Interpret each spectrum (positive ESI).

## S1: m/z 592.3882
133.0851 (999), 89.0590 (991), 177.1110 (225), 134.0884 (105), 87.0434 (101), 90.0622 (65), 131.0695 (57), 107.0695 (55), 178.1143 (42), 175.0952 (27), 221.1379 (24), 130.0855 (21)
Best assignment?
Likely formula C26H54O13 ([M+NH4]+, ion C26H58NO13+). Class: Organooxygen compounds. Confidence 0.77. RT = 241 s.
Annotated peaks: m/z 87.0434 C4H7O2+; m/z 89.0590 C4H9O2+; m/z 107.0695 C4H11O3+; m/z 131.0695 C6H11O3+; m/z 133.0851 C6H13O3+; m/z 177.1110 C8H17O4+
Candidates for C26H54O13 [M+NH4]+, with the chance of each: CCOCCOCCOCCOCCOCCOCCOCCOCCOCCOCCOCCOCCO (43%); OCCOCCOCCOCCOCCOCCCCOCCOCCOCCOCCOCCOCCO (5%); other (52%)

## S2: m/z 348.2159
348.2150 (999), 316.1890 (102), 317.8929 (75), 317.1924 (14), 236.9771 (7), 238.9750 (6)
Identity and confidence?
Ion formula probably C20H30NO4+. Confidence 0.66. RT = 252 s.
Annotated peaks: m/z 316.1890 C19H26NO3+ (loss of CH4O); m/z 348.2150 C20H30NO4+ precursor

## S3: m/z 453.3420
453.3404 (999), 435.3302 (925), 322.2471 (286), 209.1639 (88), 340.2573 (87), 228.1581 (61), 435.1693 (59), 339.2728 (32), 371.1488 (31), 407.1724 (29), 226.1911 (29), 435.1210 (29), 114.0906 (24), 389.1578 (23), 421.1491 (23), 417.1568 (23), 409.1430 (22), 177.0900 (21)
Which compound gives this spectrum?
Likely formula C24H44N4O4 ([M+H]+, ion C24H45N4O4+). Confidence 0.75. RT = 237 s.
Annotated peaks: m/z 209.1639 C12H21N2O+; m/z 228.1581 C12H22NO3+; m/z 322.2471 C18H32N3O2+ (loss of C6H13NO2); m/z 340.2573 C18H34N3O3+ (loss of C6H11NO); m/z 435.3302 C24H43N4O3+ (loss of H2O); m/z 453.3404 C24H45N4O4+ precursor
Candidates for C24H44N4O4 [M+H]+, with the chance of each: O=C1CCCCCNC(=O)CCCCCNC(=O)CCCCCNC(=O)CCCCCN1 (34%); CC1CCCC(=O)NCCCCCC(=O)NCCCCCC(=O)NCCCCCC(=O)N1 (in silico) (5%); other (61%)

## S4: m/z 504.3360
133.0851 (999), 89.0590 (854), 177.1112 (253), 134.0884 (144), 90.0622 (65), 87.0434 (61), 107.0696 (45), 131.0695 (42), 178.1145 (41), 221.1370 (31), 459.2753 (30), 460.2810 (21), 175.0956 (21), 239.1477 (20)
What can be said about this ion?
Tentatively CCOCCOCCOCCOCCOCCOCCOCCOCCOCCOCCO (C22H46O11, [M+NH4]+). Class: Organooxygen compounds. Confidence 0.63. RT = 219 s.
Annotated peaks: m/z 87.0434 C4H7O2+; m/z 89.0590 C4H9O2+; m/z 107.0696 C4H11O3+; m/z 131.0695 C6H11O3+; m/z 133.0851 C6H13O3+; m/z 177.1112 C8H17O4+
Candidates for C22H46O11 [M+NH4]+, with the chance of each: CCOCCOCCOCCOCCOCCOCCOCCOCCOCCOCCO (63%); OCCOCCOCCOCCOCCCCOCCOCCOCCOCCOCCO (3%); other (34%)

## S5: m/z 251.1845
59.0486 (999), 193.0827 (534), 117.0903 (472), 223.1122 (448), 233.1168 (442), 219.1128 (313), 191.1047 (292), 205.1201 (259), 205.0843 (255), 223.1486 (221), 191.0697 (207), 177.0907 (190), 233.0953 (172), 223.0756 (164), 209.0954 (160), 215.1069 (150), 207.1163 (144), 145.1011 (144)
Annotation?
Ion formula probably C12H27O5+. RT = 252 s

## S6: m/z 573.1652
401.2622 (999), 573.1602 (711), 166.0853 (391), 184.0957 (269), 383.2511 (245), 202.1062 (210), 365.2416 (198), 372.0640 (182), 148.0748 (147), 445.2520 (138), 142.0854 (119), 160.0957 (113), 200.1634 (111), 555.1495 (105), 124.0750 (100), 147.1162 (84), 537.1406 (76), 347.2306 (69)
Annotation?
Low-mass fragments fit 166.0853 C9H12NO2+, 160.0957 C7H14NO3+, 147.1162 C11H15+, 142.0854 C7H12NO2+, 124.0750 C7H10NO+. RT = 233 s

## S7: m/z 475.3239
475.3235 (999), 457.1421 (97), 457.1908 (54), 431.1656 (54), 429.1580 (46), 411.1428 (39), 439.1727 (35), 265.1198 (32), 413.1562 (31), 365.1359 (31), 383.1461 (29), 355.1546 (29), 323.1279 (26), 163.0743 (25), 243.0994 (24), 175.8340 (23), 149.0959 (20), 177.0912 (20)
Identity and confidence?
Composition C24H44N4NaO4+; not identified further. This ion alone may not settle the call. RT = 238 s

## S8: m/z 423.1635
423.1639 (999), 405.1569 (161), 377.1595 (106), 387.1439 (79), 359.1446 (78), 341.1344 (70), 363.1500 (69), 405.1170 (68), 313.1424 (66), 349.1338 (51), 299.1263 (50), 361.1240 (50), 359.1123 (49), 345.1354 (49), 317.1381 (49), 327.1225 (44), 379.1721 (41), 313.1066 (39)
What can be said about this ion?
Composition C21H27O9+; not identified further. A better scan would help confirm this. RT = 246 s

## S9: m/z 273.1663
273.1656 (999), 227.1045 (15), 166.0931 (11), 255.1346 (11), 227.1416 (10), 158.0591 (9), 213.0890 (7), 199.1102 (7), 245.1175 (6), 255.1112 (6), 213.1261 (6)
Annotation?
Composition C12H26NaO5+; not identified further. This ion alone may not settle the call. RT = 245 s

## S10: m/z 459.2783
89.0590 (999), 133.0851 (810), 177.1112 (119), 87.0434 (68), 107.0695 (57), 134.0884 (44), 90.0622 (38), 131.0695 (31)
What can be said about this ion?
[M+H]+ of C20H42O11, probably decaethylene glycol, OCCOCCOCCOCCOCCOCCOCCOCCOCCOCCO. Class: Organooxygen compounds. Confidence 0.72. RT = 221 s.
Annotated peaks: m/z 87.0434 C4H7O2+; m/z 89.0590 C4H9O2+ from *CCOCCO; m/z 107.0695 C4H11O3+ from *OCCOCCO; m/z 133.0851 C6H13O3+ from *CCOCCOCCO; m/z 177.1112 C8H17O4+ from *CCOCCOCCOCCO
Candidates for C20H42O11 [M+H]+, with the chance of each: decaethylene glycol, OCCOCCOCCOCCOCCOCCOCCOCCOCCOCCO (72%); other (28%)

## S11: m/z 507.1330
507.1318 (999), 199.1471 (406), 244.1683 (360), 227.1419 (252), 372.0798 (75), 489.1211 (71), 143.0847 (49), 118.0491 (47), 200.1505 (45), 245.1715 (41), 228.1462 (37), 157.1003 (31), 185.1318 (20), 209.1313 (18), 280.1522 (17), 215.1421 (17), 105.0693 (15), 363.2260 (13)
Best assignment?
Losses from the precursor: H2O to 489.1211. Low-mass fragments fit 157.1003 C12H13+, 143.0847 C11H11+, 118.0491 C4H8NO3+. RT = 236 s

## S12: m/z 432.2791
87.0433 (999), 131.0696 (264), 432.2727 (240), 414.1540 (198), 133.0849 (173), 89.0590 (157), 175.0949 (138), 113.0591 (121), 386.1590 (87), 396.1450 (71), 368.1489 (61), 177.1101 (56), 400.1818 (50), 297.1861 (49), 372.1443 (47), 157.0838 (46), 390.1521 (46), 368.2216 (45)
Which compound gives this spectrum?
Tentatively Nonaethylene glycol, OCCOCCOCCOCCOCCOCCOCCOCCOCCO (C18H38O10, [M+NH4]+). Class: Organooxygen compounds. Confidence 0.60. RT = 248 s.
Annotated peaks: m/z 87.0433 C4H7O2+; m/z 89.0590 C4H9O2+; m/z 113.0591 C6H9O2+; m/z 131.0696 C6H11O3+; m/z 133.0849 C6H13O3+; m/z 175.0949 C8H15O4+; m/z 177.1101 C8H17O4+; m/z 432.2727 C18H42NO10+ precursor
Candidates for C18H38O10 [M+NH4]+, with the chance of each: Nonaethylene glycol, OCCOCCOCCOCCOCCOCCOCCOCCOCCO (60%); other (40%)

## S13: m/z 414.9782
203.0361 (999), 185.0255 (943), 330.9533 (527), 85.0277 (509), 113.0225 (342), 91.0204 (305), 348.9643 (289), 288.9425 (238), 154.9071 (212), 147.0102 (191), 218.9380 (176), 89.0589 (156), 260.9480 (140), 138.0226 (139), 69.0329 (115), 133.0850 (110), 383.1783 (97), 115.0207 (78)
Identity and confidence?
Low-mass fragments fit 133.0850 C6H13O3+, 113.0225 C5H5O3+, 89.0589 C4H9O2+, 85.0277 C4H5O2+, 69.0329 C4H5O+. Commonly read as 89.0589 (polyethylene glycol unit), though other structures fit. RT = 227 s

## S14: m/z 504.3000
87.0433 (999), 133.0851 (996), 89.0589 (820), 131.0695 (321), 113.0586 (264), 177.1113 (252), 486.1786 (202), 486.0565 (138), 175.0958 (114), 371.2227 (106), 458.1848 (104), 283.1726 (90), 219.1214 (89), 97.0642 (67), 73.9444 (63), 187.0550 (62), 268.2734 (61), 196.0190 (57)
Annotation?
Likely formula C21H42O12 ([M+NH4]+, ion C21H46NO12+). Confidence 0.87. RT = 216 s.
Annotated peaks: m/z 87.0433 C4H7O2+; m/z 89.0589 C4H9O2+; m/z 97.0642 C6H9O+; m/z 113.0586 C6H9O2+; m/z 131.0695 C6H11O3+; m/z 133.0851 C6H13O3+; m/z 175.0958 C8H15O4+; m/z 177.1113 C8H17O4+; m/z 219.1214 C10H19O5+; m/z 283.1726 C12H27O7+
Candidates for C21H42O12 [M+NH4]+, with the chance of each: O=C(O)CCOCCOCCOCCOCCOCCOCCOCCOCCOCCO (13%); COC(=O)COCCOCCOCCOCCOCCOCCOCCOCCOCCO (12%); other (75%)

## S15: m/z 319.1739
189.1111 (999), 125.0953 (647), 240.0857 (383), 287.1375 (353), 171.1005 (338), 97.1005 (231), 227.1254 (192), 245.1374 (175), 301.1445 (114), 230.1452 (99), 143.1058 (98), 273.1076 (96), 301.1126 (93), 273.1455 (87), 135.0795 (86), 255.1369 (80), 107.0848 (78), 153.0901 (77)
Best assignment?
Low-mass fragments fit 171.1005 C9H15O3+, 153.0901 C9H13O2+, 143.1058 C8H15O2+, 125.0953 C8H13O+, 107.0848 C8H11+, 97.1005 C7H13+. RT = 250 s

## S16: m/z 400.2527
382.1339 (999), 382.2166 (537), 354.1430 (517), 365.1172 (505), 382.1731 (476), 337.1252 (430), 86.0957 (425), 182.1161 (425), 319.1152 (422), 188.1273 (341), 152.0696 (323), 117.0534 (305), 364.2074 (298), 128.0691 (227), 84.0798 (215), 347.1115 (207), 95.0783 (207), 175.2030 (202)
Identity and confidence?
Low-mass fragments fit 152.0696 C8H10NO2+, 117.0534 C5H9O3+, 86.0957 C5H12N+, 84.0798 C5H10N+. Commonly read as 86.0957 (leucine or isoleucine immonium), 84.0798 (lysine or pipecolate immonium), though other structures fit. RT = 222 s

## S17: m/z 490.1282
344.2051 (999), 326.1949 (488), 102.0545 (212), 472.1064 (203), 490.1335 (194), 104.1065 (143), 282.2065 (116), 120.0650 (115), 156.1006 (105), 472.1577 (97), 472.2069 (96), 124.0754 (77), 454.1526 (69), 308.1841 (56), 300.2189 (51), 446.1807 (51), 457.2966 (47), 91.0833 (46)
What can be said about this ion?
Low-mass fragments fit 156.1006 C8H14NO2+, 124.0754 C7H10NO+, 120.0650 C4H10NO3+, 104.1065 C5H14NO+, 102.0545 C4H8NO2+. RT = 229 s

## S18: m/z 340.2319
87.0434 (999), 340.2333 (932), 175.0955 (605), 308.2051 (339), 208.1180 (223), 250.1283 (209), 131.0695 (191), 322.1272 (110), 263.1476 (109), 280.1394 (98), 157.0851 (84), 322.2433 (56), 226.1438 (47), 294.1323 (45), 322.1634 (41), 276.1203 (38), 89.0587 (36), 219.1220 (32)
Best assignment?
Ion formula probably C15H34NO7+. A better scan would help confirm this. Confidence 0.75. RT = 217 s.
Annotated peaks: m/z 87.0434 C4H7O2+; m/z 131.0695 C6H11O3+; m/z 157.0851 C8H13O3+ (loss of C7H21NO4); m/z 175.0955 C8H15O4+ (loss of C7H19NO3); m/z 263.1476 C12H23O6+ (loss of C3H11NO); m/z 308.2051 C14H30NO6+ (loss of CH4O); m/z 340.2333 C15H34NO7+ precursor

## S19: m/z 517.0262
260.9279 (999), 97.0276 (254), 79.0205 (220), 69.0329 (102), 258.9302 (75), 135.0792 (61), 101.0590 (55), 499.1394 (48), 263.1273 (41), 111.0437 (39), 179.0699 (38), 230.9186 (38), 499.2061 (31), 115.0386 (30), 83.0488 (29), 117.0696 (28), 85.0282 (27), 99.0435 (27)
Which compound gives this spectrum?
Low-mass fragments fit 135.0792 C9H11O+, 101.0590 C5H9O2+, 97.0276 C5H5O2+, 69.0329 C4H5O+. RT = 244 s

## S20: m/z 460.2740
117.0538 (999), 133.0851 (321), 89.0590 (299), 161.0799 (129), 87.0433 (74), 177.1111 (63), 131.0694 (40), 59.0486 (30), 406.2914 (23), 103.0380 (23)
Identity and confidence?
[M+NH4]+ of C19H38O11, probably COC(=O)COCCOCCOCCOCCOCCOCCOCCOCCO. Class: Carboxylic acids and derivatives. Confidence 0.74. RT = 247 s.
Annotated peaks: m/z 87.0433 C4H7O2+; m/z 89.0590 C4H9O2+ from *CCOCCO; m/z 117.0538 C5H9O3+; m/z 133.0851 C6H13O3+ from *CCOCCOCCO; m/z 161.0799 C7H13O4+; m/z 177.1111 C8H17O4+ from *CCOCCOCCOCCO
Candidates for C19H38O11 [M+NH4]+, with the chance of each: COC(=O)COCCOCCOCCOCCOCCOCCOCCOCCO (74%); O=C(O)CCOCCOCCOCCOCCOCCOCCOCCOCCO (5%); other (21%)

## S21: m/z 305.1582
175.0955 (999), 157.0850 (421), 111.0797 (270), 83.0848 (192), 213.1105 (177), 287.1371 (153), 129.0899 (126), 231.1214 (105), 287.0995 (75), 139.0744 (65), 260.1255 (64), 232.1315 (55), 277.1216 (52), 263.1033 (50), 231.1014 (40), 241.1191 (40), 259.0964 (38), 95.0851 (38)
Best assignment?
Formula candidates: C14H25O7+ (67% of fragment height). The first would be C14H24O7 as [M+H]+. Under C14H25O7+: fragment formulas: 231.1214 C11H19O5+, 213.1105 C11H17O4+, 175.0955 C8H15O4+, 157.0850 C8H13O3+, 139.0744 C8H11O2+, 129.0899 C7H13O2+, 111.0797 C7H11O+, 83.0848 C6H11+. RT = 212 s

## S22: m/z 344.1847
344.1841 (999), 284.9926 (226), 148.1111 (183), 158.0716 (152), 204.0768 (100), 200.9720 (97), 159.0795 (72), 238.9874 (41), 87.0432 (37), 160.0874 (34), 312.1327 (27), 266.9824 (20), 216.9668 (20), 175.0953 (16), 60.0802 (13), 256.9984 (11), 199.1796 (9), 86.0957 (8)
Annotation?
Low-mass fragments fit 148.1111 C10H14N+, 87.0432 C4H7O2+, 60.0802 C3H10N+. RT = 218 s

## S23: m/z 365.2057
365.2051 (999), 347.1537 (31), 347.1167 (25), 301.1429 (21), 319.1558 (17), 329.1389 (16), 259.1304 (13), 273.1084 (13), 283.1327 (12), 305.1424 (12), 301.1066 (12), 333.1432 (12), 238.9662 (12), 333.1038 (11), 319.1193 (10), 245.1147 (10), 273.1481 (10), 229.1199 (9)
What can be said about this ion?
Ion formula probably C19H29N2O5+. This ion alone may not settle the call. RT = 243 s

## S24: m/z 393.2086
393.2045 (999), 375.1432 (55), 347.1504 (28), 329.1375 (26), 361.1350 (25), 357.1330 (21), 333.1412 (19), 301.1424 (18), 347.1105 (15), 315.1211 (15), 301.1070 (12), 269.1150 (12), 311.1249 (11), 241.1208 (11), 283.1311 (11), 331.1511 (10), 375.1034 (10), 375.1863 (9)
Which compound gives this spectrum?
Not annotated. RT = 234 s

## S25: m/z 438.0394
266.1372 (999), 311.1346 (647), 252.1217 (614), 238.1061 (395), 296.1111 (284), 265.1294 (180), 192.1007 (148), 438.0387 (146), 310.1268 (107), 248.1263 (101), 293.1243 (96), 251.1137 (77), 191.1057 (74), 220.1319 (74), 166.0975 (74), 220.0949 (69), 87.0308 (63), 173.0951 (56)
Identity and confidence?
No annotation. RT = 222 s

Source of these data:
Source given for the study: environmental samples
Instrument: LTQ Orbitrap Elite
Study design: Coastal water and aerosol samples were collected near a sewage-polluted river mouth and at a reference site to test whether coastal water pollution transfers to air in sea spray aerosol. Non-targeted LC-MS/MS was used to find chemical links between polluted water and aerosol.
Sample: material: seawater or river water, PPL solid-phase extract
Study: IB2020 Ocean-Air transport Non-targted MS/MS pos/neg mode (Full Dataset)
